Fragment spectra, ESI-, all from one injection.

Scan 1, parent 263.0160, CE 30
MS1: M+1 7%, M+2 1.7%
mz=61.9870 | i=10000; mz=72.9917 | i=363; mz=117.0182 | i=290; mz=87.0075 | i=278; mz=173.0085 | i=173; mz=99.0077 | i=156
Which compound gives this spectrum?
Reads as inorganic or metal-containing ion. This scan alone may not settle the call. (p = 0.78). RT = 1.2 min

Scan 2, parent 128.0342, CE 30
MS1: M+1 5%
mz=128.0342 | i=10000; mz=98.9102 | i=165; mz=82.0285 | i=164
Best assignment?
The ion is C5H6NO3-. This scan alone may not settle the call. RT = 1.2 min

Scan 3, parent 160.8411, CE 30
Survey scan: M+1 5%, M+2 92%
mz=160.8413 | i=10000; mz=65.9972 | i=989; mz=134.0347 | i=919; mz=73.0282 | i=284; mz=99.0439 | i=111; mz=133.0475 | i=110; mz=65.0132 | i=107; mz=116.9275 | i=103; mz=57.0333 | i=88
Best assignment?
Reads as inorganic or metal-containing ion. This scan alone may not settle the call. (p = 0.78). RT = 1.0 min

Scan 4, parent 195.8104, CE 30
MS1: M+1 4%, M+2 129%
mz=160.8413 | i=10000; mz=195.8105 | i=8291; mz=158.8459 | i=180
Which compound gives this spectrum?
Reads as inorganic or metal-containing ion. (p = 0.80). RT = 1.2 min

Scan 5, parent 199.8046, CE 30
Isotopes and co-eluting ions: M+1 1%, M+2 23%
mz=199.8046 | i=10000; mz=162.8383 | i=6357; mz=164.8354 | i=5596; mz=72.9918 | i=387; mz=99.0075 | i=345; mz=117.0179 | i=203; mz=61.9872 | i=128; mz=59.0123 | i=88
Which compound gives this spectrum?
Reads as inorganic or metal-containing ion. This scan alone may not settle the call. (p = 0.75). RT = 1.1 min

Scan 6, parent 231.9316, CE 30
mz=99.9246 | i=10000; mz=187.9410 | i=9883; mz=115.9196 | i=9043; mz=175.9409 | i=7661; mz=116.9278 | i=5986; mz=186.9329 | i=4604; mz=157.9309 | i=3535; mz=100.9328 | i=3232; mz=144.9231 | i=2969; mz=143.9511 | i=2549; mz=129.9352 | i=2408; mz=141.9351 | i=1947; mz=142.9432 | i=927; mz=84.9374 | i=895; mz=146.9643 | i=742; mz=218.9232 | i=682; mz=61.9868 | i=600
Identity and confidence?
Reads as inorganic or metal-containing ion. (p = 0.80). RT = 1.1 min

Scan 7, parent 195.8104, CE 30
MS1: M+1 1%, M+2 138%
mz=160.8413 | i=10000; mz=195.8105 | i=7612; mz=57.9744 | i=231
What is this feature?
Reads as inorganic or metal-containing ion. This scan alone may not settle the call. (p = 0.78). RT = 1.1 min

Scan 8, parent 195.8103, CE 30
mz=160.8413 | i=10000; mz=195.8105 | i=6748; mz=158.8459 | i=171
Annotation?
Reads as inorganic or metal-containing ion. (p = 0.80). RT = 1.0 min

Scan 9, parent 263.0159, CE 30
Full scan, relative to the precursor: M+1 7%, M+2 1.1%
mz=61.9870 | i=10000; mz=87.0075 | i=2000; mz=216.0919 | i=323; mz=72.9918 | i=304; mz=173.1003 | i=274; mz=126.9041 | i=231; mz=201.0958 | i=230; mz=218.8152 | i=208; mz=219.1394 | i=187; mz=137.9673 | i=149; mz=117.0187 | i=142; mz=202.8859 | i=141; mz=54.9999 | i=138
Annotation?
Reads as inorganic or metal-containing ion. (p = 0.80). RT = 1.2 min

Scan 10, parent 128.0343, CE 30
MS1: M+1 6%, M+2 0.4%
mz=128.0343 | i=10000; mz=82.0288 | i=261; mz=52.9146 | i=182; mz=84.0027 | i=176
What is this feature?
The ion is C5H6NO3-. This scan alone may not settle the call. RT = 1.1 min

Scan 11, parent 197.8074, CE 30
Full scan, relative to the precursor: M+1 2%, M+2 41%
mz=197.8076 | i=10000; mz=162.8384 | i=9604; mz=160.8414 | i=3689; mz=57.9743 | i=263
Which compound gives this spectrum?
Reads as inorganic or metal-containing ion. This scan alone may not settle the call. (p = 0.78). RT = 1.1 min

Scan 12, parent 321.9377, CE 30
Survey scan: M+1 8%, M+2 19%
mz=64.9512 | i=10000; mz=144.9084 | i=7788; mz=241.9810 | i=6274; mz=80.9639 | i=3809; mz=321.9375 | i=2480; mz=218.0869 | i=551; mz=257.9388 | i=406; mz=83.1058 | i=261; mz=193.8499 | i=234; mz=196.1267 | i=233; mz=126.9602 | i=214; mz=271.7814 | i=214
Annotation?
Reads as inorganic or metal-containing ion. (p = 0.80). RT = 1.1 min

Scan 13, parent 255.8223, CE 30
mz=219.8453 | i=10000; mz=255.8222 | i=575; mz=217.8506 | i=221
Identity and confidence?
Reads as inorganic or metal-containing ion. This scan alone may not settle the call. (p = 0.78). RT = 1.2 min

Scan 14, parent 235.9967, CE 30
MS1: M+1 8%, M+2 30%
mz=72.9918 | i=10000 | ion=C2HO3-; mz=117.0182 | i=6509 | ion=C4H5O4-; mz=99.0076 | i=4021 | ion=C4H3O3-; mz=173.0085 | i=2839 | ion=C6H5O6- (loss of CH2ClN); mz=89.0231 | i=441 | ion=C3H5O3-; mz=100.0029 | i=438 | ion=C3H2NO3-; mz=115.0026 | i=431 | ion=C4H3O4-; mz=59.0126 | i=346; mz=61.9871 | i=339; mz=154.9977 | i=219; mz=200.0203 | i=196; mz=145.0135 | i=178; mz=71.0126 | i=144
Annotation?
Best ion formula, uncertain: C7H7ClNO6-. (p = 0.66). RT = 1.2 min

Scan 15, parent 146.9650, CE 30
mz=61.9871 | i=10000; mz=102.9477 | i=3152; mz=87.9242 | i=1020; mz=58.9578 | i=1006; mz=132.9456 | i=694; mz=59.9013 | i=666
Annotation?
Reads as inorganic or metal-containing ion. This scan alone may not settle the call. (p = 0.68). RT = 1.1 min

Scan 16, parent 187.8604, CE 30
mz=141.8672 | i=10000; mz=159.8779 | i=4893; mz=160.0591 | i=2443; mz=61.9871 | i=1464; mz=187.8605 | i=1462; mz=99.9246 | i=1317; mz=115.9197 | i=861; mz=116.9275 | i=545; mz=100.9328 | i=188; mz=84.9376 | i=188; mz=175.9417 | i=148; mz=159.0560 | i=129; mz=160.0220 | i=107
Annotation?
Reads as inorganic or metal-containing ion. (p = 0.80). RT = 1.0 min

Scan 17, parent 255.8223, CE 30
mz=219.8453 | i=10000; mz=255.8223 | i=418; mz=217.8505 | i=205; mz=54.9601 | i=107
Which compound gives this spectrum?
Reads as inorganic or metal-containing ion. This scan alone may not settle the call. (p = 0.76). RT = 1.1 min

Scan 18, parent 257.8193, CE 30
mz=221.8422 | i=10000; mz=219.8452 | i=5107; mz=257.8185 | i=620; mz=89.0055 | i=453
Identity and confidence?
Reads as inorganic or metal-containing ion. This scan alone may not settle the call. (p = 0.78). RT = 1.2 min

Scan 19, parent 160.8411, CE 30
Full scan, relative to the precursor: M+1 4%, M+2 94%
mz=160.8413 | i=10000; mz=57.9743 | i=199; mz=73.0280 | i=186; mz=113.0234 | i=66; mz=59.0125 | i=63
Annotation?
Reads as inorganic or metal-containing ion. This scan alone may not settle the call. (p = 0.78). RT = 1.2 min

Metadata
Organism: Arabidopsis thaliana
Instrument: Thermo Q Exactive HF hybrid Orbitrap
Preparation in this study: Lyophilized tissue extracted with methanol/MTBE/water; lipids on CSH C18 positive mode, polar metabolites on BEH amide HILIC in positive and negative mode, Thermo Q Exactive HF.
Method: HILIC amide, negative mode
Material: plant tissue
Data set: Arabidopsis Nit1 knockout metabolomics
